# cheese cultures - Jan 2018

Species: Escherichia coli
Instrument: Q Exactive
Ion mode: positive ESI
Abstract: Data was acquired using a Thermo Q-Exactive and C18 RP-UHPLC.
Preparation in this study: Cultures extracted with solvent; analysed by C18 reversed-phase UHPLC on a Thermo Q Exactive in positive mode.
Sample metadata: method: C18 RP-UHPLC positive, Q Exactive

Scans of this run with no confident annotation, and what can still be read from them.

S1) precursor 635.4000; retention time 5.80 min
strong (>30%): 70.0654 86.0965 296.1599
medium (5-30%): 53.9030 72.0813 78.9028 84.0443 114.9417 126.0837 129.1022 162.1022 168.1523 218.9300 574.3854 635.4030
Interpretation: Small ions: 162.1022 C9H12N3+, 129.1022 C6H13N2O+, 86.0965 C5H12N+, 84.0443 C4H6NO+, 72.0813 C4H10N+, 70.0654 C4H8N+. Often a marker: 86.0965 (leucine or isoleucine immonium), 70.0654 (proline immonium); isomers are possible.

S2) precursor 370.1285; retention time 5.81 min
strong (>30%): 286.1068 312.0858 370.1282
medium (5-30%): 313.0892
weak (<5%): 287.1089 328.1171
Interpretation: Candidate ion formulas, none certain: C20H20NO6+ (score 0.89, explains 80%). Top candidate: [M+H]+ of C20H19NO6. If C20H20NO6+: peaks explained: 312.0858 C17H14NO5+, 286.1068 C16H16NO4+.

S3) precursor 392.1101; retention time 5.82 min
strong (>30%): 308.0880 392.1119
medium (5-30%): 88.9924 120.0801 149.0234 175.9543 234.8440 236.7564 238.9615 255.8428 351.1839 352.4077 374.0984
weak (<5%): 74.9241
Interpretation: Candidate ion formulas, none certain: C18H22N3O3S2+ (score 0.16, explains 54%); C20H19NNaO6+ (score 0.09, explains 48%). Small ions: 120.0801 C8H10N+.

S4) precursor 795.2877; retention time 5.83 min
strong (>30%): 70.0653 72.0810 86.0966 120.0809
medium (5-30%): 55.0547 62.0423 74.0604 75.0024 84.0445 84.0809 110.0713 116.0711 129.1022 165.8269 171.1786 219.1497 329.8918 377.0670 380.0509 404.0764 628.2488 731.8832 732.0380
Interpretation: Small ions: 129.1022 C6H13N2O+, 120.0809 C8H10N+, 116.0711 C5H10NO2+, 110.0713 C5H8N3+, 86.0966 C5H12N+, 84.0809 C5H10N+, 84.0445 C4H6NO+, 74.0604 C3H8NO+, 72.0810 C4H10N+, 70.0653 C4H8N+, 55.0547 C4H7+. Often a marker: 120.0809 (phenylalanine immonium), 86.0966 (leucine or isoleucine immonium), 84.0445 (glutamate or glutamine fragment); isomers are possible.

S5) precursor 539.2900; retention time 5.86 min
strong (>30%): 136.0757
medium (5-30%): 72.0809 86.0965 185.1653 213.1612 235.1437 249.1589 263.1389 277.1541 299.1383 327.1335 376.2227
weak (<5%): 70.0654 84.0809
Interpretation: Candidate ion formulas, none certain: C26H43N4O6S+ (score 0.17, explains 91%). Small ions: 136.0757 C8H10NO+, 86.0965 C5H12N+, 72.0809 C4H10N+. Often a marker: 136.0757 (tyrosine immonium), 86.0965 (leucine or isoleucine immonium); isomers are possible.

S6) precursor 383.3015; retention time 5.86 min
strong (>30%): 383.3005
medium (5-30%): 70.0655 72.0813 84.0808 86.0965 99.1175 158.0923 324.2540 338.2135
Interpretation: Ion formula probably C20H39N4O3+. Another ion of the same compound would help confirm this. Confidence 0.82.
Assigned peaks: 383.3005 precursor; 324.2540 C19H34NO3+; 158.0923 C6H12N3O2+; 99.1175 C7H15+; 86.0965 C5H12N+; 84.0808 C5H10N+; 72.0813 C4H10N+; 70.0655 C4H8N+

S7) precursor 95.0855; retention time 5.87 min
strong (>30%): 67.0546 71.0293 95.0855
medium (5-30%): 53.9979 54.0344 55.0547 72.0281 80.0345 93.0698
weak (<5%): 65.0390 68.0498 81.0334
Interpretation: Ion formula probably C7H11+. May be an in-source fragment.

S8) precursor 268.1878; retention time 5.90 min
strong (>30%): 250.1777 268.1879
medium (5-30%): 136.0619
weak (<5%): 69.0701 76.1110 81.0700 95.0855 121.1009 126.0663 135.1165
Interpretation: Neutral losses: H2O to 250.1777. Small ions: 136.0619 C5H6N5+, 69.0701 C5H9+. Often a marker: 136.0619 (protonated adenine); isomers are possible.

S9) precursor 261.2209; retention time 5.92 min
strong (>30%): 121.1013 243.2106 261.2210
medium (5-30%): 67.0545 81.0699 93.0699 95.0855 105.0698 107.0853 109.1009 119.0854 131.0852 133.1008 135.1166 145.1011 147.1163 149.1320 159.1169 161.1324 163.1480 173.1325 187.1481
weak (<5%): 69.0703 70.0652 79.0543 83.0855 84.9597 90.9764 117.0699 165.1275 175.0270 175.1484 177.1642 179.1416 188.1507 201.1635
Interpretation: Tentatively the lipid FA 18:3 (C18H30O2, [M+H-H2O]+). Confidence 0.53.
Assigned peaks: 261.2210 precursor; 243.2106 C18H27+; 201.1635 C15H21+; 187.1481 C14H19+; 177.1642 C13H21+; 175.1484 C13H19+; 173.1325 C13H17+; 165.1275 C11H17O+; 163.1480 C12H19+; 161.1324 C12H17+; 159.1169 C12H15+; 149.1320 C11H17+; 147.1163 C11H15+; 145.1011 C11H13+; 135.1166 C10H15+; 133.1008 C10H13+; 131.0852 C10H11+; 121.1013 C9H13+; 119.0854 C9H11+; 117.0699 C9H9+; 109.1009 C8H13+; 107.0853 C8H11+; 105.0698 C8H9+; 95.0855 C7H11+; 93.0699 C7H9+; 83.0855 C6H11+; 81.0699 C6H9+; 79.0543 C6H7+; 69.0703 C5H9+; 67.0545 C5H7+

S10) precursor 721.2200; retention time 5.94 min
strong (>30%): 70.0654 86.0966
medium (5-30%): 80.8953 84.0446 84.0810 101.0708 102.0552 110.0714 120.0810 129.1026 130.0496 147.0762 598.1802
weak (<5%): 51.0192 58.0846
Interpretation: Candidate ion formulas, none certain: C31H37N4O16+ (score 0.16, explains 90%). Small ions: 147.0762 C5H11N2O3+, 130.0496 C5H8NO3+, 129.1026 C6H13N2O+, 120.0810 C8H10N+, 110.0714 C5H8N3+, 102.0552 C4H8NO2+, 101.0708 C4H9N2O+, 86.0966 C5H12N+, 84.0810 C5H10N+, 84.0446 C4H6NO+, 70.0654 C4H8N+. Often a marker: 110.0714 (histidine immonium), 86.0966 (leucine or isoleucine immonium), 84.0446 (glutamate or glutamine fragment); isomers are possible.

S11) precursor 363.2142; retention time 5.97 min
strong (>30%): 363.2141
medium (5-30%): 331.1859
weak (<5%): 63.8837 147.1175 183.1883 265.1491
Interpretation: Ion formula probably C19H32NaO5+. This scan alone may not settle the call.

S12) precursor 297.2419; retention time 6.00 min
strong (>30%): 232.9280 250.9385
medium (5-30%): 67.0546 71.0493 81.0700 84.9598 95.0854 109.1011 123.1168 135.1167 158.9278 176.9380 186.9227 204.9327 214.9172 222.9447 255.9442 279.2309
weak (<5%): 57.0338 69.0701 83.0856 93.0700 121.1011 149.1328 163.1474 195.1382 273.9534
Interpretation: Ion formula C18H33O3+; adduct and structure open. Some main peaks are unassigned, so the spectrum may be mixed.

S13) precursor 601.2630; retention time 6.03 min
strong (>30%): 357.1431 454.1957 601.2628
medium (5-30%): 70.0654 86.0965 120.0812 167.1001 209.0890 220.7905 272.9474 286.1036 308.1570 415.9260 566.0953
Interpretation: Small ions: 120.0812 C8H10N+, 86.0965 C5H12N+, 70.0654 C4H8N+. Often a marker: 70.0654 (proline immonium); isomers are possible.

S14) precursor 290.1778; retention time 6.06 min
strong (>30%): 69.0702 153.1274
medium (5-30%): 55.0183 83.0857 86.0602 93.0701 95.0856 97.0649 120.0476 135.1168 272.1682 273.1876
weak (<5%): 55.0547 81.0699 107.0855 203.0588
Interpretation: C14H28NO3S+; most likely C14H27NO3S as [M+H]+. No structure assigned. Confidence 0.74.
Assigned peaks: 272.1682 C14H26NO2S+; 153.1274 C10H17O+; 135.1168 C10H15+; 120.0476 C4H10NOS+; 97.0649 C6H9O+; 95.0856 C7H11+; 93.0701 C7H9+; 86.0602 C4H8NO+; 83.0857 C6H11+; 69.0702 C5H9+; 55.0183 C3H3O+
Candidates for C14H27NO3S [M+H]+, with the chance of each: S-(2-acetamidoethyl) 3-hydroxydecanethioate, CCCCCCCC(O)CC(=O)SCCNC(C)=O (32%); S-(2-acetamidoethyl) 5-hydroxy-4,6-dimethyloctanethioate, CCC(C)C(O)C(C)CCC(=O)SCCNC(C)=O (4%); none of these (64%)

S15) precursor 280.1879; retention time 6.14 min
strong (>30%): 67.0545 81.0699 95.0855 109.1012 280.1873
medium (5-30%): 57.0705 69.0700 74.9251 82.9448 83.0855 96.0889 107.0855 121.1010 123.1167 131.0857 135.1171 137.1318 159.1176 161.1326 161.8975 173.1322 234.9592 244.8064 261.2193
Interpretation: C14H27NNaO3+; most likely C14H27NO3 as [M+Na]+. No structure assigned. Another ion of the same compound would help confirm this. Confidence 0.87.
Assigned peaks: 280.1873 precursor; 173.1322 C13H17+; 161.1326 C12H17+; 159.1176 C12H15+; 137.1318 C10H17+; 135.1171 C10H15+; 131.0857 C10H11+; 123.1167 C9H15+; 121.1010 C9H13+; 109.1012 C8H13+; 107.0855 C8H11+; 95.0855 C7H11+; 83.0855 C6H11+; 81.0699 C6H9+; 69.0700 C5H9+; 67.0545 C5H7+; 57.0705 C4H9+

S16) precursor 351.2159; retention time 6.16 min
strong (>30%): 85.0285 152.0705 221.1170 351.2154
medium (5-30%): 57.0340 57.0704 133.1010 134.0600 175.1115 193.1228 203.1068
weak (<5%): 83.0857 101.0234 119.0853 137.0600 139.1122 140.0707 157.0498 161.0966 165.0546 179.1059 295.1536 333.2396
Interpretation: Ion formula C20H31O5+; adduct and structure open. Confidence 0.99.
Assigned peaks: 351.2154 precursor; 295.1536 C16H23O5+; 221.1170 C13H17O3+; 203.1068 C13H15O2+; 193.1228 C12H17O2+; 175.1115 C12H15O+; 165.0546 C9H9O3+; 161.0966 C11H13O+; 157.0498 C7H9O4+; 133.1010 C10H13+; 101.0234 C4H5O3+; 85.0285 C4H5O2+; 83.0857 C6H11+; 57.0704 C4H9+; 57.0340 C3H5O+
